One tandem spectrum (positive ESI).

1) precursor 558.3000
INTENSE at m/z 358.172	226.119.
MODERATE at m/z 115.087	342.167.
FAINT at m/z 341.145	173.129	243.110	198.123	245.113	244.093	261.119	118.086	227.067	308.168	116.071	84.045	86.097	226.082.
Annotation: Small ions: 173.129 C8H17N2O2+, 118.086 C5H12NO2+, 116.071 C5H10NO2+, 115.087 C5H11N2O+. Retention time: 36 s.

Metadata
Sample origin: Bacillus subtilis
Acquired on: Q Exactive
Time: 96 h
Genotype: wild type
Medium: LB agar
Data set: Pseud Bac timecourse 2
